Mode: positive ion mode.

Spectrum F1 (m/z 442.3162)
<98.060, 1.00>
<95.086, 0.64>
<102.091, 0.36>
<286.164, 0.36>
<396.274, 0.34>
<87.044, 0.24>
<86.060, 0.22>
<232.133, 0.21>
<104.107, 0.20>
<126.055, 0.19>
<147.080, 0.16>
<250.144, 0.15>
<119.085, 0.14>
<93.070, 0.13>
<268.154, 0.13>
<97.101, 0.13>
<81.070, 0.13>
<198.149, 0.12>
Likely formula C24H43NO6 ([M+H]+, ion C24H44NO6+). This scan alone may not settle the call. Estimated probability 0.71. RT = 551 s.
Peak formulas, by exact mass: 396.274: C22H38NO5+ | 286.164: C14H24NO5+ | 268.154: C14H22NO4+ | 232.133: C14H18NO2+ | 198.149: C11H20NO2+ | 147.080: C10H11O+ | 126.055: C6H8NO2+ | 119.085: C9H11+ | 104.107: C5H14NO+ | 102.091: C5H12NO+ | 98.060: C5H8NO+ | 97.101: C7H13+ | 95.086: C7H11+ | 93.070: C7H9+ | 87.044: C4H7O2+ | 86.060: C4H8NO+ | 81.070: C6H9+

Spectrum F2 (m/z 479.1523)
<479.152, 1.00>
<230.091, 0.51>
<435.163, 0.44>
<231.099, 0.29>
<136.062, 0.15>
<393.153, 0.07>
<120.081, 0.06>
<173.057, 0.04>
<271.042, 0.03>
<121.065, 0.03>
Ranked ion formulas (unconfirmed): C19H23N6O9+ 0.14. Neutral losses: CO2 to 435.163, C3H2O3 to 393.153. Low-mass fragments fit 136.062 C5H6N5+, 121.065 C8H9O+, 120.081 C8H10N+. Possible markers: 136.062 (protonated adenine). RT = 543 s

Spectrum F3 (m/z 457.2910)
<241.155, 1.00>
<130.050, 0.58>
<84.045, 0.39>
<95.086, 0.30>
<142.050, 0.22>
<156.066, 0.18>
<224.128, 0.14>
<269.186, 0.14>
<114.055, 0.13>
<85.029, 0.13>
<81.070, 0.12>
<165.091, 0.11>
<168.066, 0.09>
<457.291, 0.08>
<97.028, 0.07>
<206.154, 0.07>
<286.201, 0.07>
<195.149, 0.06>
Low-mass fragments fit 168.066 C8H10NO3+, 156.066 C7H10NO3+, 142.050 C6H8NO3+, 130.050 C5H8NO3+, 114.055 C5H8NO2+, 97.028 C5H5O2+, 95.086 C7H11+, 85.029 C4H5O2+, 84.045 C4H6NO+, 81.070 C6H9+. Possible markers: 84.045 (glutamate or glutamine fragment). RT = 546 s

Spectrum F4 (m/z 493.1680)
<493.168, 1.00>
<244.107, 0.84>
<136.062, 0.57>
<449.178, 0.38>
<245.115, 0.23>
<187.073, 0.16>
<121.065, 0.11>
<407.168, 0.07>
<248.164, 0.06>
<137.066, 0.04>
Likely formula C22H30O11 ([M+Na]+, ion C22H30NaO11+). Estimated probability 0.70. RT = 552 s.
Peak formulas, by exact mass: 493.168: precursor | 449.178: C21H30NaO9+ | 407.168: C19H28NaO8+ | 245.115: C13H18NaO3+ | 244.107: C13H17NaO3+• | 187.073: C10H12NaO2+ | 121.065: C8H9O+

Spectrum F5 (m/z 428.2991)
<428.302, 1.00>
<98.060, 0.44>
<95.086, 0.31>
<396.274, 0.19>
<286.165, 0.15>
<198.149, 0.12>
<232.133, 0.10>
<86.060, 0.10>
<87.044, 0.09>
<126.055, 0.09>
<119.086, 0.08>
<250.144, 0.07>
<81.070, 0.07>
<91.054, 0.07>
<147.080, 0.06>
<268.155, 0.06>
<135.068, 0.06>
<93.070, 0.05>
Ranked ion formulas (unconfirmed): C23H42NO6+ 0.29. Neutral losses: CH4O to 396.274. Low-mass fragments fit 126.055 C6H8NO2+, 119.086 C9H11+, 98.060 C5H8NO+, 95.086 C7H11+, 93.070 C7H9+, 91.054 C7H7+, 87.044 C4H7O2+, 86.060 C4H8NO+, 81.070 C6H9+. Possible markers: 91.054 (benzyl or tropylium). RT = 544 s

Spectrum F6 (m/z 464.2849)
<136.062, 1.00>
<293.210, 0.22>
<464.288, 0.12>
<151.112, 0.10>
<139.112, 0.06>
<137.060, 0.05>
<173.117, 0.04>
Likely formula C23H37N5O5 ([M+H]+, ion C23H38N5O5+). Estimated probability 0.71. RT = 554 s.
Peak formulas, by exact mass: 464.288: precursor | 293.210: C18H29O3+ | 173.117: C9H17O3+ | 151.112: C10H15O+ | 139.112: C9H15O+ | 137.060: C8H9O2+ | 136.062: C5H6N5+

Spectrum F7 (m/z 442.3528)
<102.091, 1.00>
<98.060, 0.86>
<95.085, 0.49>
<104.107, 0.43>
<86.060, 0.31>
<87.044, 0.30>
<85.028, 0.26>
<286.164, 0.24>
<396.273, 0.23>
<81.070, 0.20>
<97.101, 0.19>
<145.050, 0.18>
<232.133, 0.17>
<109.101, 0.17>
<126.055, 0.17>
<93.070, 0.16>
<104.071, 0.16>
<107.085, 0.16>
Best ion formula, uncertain: C25H48NO5+. This scan alone may not settle the call. Estimated probability 0.86. RT = 550 s.
Peak formulas, by exact mass: 286.164: C14H24NO5+ | 232.133: C14H18NO2+ | 145.050: C6H9O4+ | 126.055: C6H8NO2+ | 109.101: C8H13+ | 107.085: C8H11+ | 104.107: C5H14NO+ | 104.071: C4H10NO2+ | 102.091: C5H12NO+ | 98.060: C5H8NO+ | 97.101: C7H13+ | 95.085: C7H11+ | 93.070: C7H9+ | 87.044: C4H7O2+ | 86.060: C4H8NO+ | 85.028: C4H5O2+ | 81.070: C6H9+

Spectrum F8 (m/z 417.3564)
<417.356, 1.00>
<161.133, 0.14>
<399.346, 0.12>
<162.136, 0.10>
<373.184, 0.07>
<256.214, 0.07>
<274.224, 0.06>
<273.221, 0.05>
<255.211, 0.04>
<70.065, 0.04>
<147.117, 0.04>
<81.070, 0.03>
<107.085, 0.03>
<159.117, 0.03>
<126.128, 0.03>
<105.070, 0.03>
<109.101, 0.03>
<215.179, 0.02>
Tentatively Tomatidine, CC1CCC2(NC1)OC1CC3C4CCC5CC(O)CCC5(C)C4CCC3(C)C1C2C (C27H45NO2, [M+H]+). The selected precursor is its M+1 isotope peak. Estimated probability 0.65. RT = 549 s

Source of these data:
Sample origin: Solanum lycopersicum
Mass spectrometer: Q Exactive
Study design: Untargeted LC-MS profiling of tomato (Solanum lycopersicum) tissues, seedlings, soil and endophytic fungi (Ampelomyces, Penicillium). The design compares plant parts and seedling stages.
Sample metadata: extract: methanol-water (1:1); time: 24h; method: Scherzo column, positive ESI, Q Exactive; material: Seedling
Title: Tomato Endophyte Positive Mode
MassIVE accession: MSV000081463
